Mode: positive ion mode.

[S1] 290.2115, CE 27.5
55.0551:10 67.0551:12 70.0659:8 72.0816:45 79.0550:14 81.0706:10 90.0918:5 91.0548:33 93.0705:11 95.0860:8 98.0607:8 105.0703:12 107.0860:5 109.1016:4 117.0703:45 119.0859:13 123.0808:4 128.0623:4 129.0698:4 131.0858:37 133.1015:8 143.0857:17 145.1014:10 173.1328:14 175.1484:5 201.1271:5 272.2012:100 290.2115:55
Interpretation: Ion C18H28NO2+, likely [M+H]+ of C18H27NO2; structure open.
Fragment ions: m/z 55.0551 C4H7+; m/z 67.0551 C5H7+; m/z 70.0659 C4H8N+; m/z 72.0816 C4H10N+; m/z 79.0550 C6H7+; m/z 81.0706 C6H9+; m/z 90.0918 C4H12NO+; m/z 91.0548 C7H7+; m/z 93.0705 C7H9+; m/z 95.0860 C7H11+; m/z 98.0607 C5H8NO+; m/z 105.0703 C8H9+; m/z 107.0860 C8H11+; m/z 109.1016 C8H13+; m/z 117.0703 C9H9+; m/z 119.0859 C9H11+; m/z 123.0808 C8H11O+; m/z 131.0858 C10H11+; m/z 133.1015 C10H13+; m/z 143.0857 C11H11+; m/z 145.1014 C11H13+; m/z 173.1328 C13H17+; m/z 175.1484 C13H19+; m/z 201.1271 C14H17O+ (loss of C4H11NO); m/z 272.2012 C18H26NO+ (loss of H2O); m/z 290.2115 C18H28NO2+ (precursor)
Chance of each structure: Hydroxy-gamma-sanshool, CC=CC=CC=CCCC=CC=CC(=O)NCC(C)(C)O as [M+H]+: 30%; CCC(O)C=CC=CCCC=CC=CC(=O)NCC(C)(C)O as [M+H-H2O]+: 4%; other: 66%

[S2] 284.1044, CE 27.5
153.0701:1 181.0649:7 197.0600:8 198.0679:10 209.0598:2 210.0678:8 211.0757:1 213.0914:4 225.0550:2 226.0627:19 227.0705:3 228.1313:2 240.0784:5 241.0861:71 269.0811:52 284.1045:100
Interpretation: Ion C15H14N3O3+, likely [M+H]+ of C15H13N3O3; structure open.
Fragment ions: m/z 181.0649 C13H9O+; m/z 197.0600 C13H9O2+ (loss of C2H5N3O); m/z 198.0679 C13H10O2+•; m/z 210.0678 C14H10O2+•; m/z 213.0914 C14H13O2+ (loss of CHN3O); m/z 269.0811 C14H11N3O3+•; m/z 284.1045 C15H14N3O3+ (precursor)

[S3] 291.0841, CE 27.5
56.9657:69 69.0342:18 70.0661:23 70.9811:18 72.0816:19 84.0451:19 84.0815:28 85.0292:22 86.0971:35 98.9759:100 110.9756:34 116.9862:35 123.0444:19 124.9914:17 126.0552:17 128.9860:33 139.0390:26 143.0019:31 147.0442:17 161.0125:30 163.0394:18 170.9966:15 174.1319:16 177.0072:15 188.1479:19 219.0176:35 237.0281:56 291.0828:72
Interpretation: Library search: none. No confident formula. Fragments with one fitting formula: 139.0390 C7H7O3+, 126.0552 C6H8NO2+, 123.0444 C7H7O2+, 86.0971 C5H12N+, 84.0815 C5H10N+, 84.0451 C4H6NO+, 69.0342 C4H5O+.

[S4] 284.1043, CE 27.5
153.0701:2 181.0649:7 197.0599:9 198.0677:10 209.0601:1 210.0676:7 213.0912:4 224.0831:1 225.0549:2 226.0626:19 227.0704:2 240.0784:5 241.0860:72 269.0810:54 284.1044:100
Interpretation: Ion C15H14N3O3+, likely [M+H]+ of C15H13N3O3; structure open.
Fragment ions: m/z 181.0649 C13H9O+; m/z 197.0599 C13H9O2+ (loss of C2H5N3O); m/z 210.0676 C12H8N3O+ (loss of C3H6O2); m/z 213.0912 C14H13O2+ (loss of CHN3O); m/z 226.0626 C12H8N3O2+ (loss of C3H6O); m/z 269.0810 C14H11N3O3+•; m/z 284.1044 C15H14N3O3+ (precursor)

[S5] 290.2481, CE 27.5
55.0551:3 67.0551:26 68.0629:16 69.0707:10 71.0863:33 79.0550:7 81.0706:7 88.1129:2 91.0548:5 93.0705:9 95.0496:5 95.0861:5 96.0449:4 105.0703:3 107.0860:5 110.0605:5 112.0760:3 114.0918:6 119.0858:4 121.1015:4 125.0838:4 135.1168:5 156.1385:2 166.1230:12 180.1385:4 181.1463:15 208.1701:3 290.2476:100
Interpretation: Tentatively the lipid FA 14:4 amide of 2-methylbutylamine (C19H31NO, [M+H]+).
Fragment ions: m/z 55.0551 C4H7+; m/z 67.0551 C5H7+; m/z 69.0707 C5H9+; m/z 71.0863 C5H11+; m/z 79.0550 C6H7+; m/z 81.0706 C6H9+; m/z 88.1129 C5H14N+; m/z 91.0548 C7H7+; m/z 93.0705 C7H9+; m/z 95.0496 C6H7O+; m/z 95.0861 C7H11+; m/z 96.0449 C5H6NO+; m/z 105.0703 C8H9+; m/z 107.0860 C8H11+; m/z 110.0605 C6H8NO+; m/z 112.0760 C6H10NO+; m/z 114.0918 C6H12NO+; m/z 119.0858 C9H11+; m/z 121.1015 C9H13+; m/z 135.1168 C10H15+; m/z 156.1385 C9H18NO+; m/z 166.1230 C10H16NO+; m/z 180.1385 C11H18NO+; m/z 208.1701 C13H22NO+ (loss of C6H10); m/z 290.2476 C19H32NO+ (precursor)

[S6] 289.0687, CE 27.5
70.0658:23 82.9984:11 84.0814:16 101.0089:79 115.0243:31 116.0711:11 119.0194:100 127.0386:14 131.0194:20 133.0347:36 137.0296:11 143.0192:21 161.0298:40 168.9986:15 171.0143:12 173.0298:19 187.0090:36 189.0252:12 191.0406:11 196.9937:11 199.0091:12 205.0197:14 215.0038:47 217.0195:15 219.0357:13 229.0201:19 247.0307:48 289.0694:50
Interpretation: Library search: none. No confident formula. Fragments with one fitting formula: 116.0711 C5H10NO2+, 84.0814 C5H10N+, 70.0658 C4H8N+.

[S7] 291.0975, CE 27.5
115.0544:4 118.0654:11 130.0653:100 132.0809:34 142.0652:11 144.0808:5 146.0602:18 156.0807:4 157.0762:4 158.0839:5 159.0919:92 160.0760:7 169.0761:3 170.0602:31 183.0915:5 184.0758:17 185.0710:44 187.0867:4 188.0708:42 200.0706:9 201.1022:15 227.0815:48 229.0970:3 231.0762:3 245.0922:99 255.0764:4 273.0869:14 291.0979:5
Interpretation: [M+H]+ of C14H14N2O5; best candidate, uncertain: Malonyltryptophan, O=C(O)CC(=O)NC(Cc1c[nH]c2ccccc12)C(=O)O.
Fragment ions: m/z 118.0654 C8H8N+; m/z 130.0653 C9H8N+; m/z 132.0809 C9H10N+; m/z 142.0652 C10H8N+; m/z 144.0808 C10H10N+; m/z 146.0602 C9H8NO+; m/z 159.0919 C10H11N2+; m/z 160.0760 C10H10NO+; m/z 170.0602 C11H8NO+; m/z 183.0915 C12H11N2+; m/z 184.0758 C12H10NO+; m/z 185.0710 C11H9N2O+; m/z 187.0867 C11H11N2O+; m/z 188.0708 C11H10NO2+; m/z 200.0706 C12H10NO2+ (loss of C2H5NO3); m/z 201.1022 C12H13N2O+ (loss of C2H2O4); m/z 227.0815 C13H11N2O2+ (loss of CH2O2 + H2O); m/z 245.0922 C13H13N2O3+ (loss of CH2O2); m/z 273.0869 C14H13N2O4+ (loss of H2O); m/z 291.0979 C14H15N2O5+ (precursor)
Chance of each structure for C14H14N2O5 [M+H]+: Malonyltryptophan, O=C(O)CC(=O)NC(Cc1c[nH]c2ccccc12)C(=O)O: 68%; other: 32%

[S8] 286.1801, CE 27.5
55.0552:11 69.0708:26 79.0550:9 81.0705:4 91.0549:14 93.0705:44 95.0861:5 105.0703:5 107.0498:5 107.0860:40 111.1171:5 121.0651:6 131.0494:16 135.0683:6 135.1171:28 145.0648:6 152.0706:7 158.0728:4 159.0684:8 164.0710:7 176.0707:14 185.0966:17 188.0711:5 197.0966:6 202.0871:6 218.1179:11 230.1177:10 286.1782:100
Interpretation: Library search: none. Formula candidates: C18H24NO2+ (score 0.81, explains 88%). The first would be C18H23NO2 as [M+H]+. If C18H24NO2+: fragment formulas: 230.1177 C14H16NO2+, 218.1179 C13H16NO2+, 202.0871 C12H12NO2+, 197.0966 C14H13O+, 188.0711 C11H10NO2+, 185.0966 C13H13O+, 176.0707 C10H10NO2+, 164.0710 C9H10NO2+, 152.0706 C8H10NO2+, 145.0648 C10H9O+, 135.1171 C10H15+, 131.0494 C9H7O+, 121.0651 C8H9O+, 111.1171 C8H15+, 107.0860 C8H11+, 107.0498 C7H7O+, 105.0703 C8H9+, 95.0861 C7H11+, 93.0705 C7H9+, 91.0549 C7H7+, 81.0705 C6H9+, 79.0550 C6H7+, 69.0708 C5H9+, 55.0552 C4H7+. Losses from the precursor: C4H8 to 230.1177, C5H8 to 218.1179.

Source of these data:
Species named by the depositors: Zanthoxylum armatum
MS platform: Q Exactive
Dataset: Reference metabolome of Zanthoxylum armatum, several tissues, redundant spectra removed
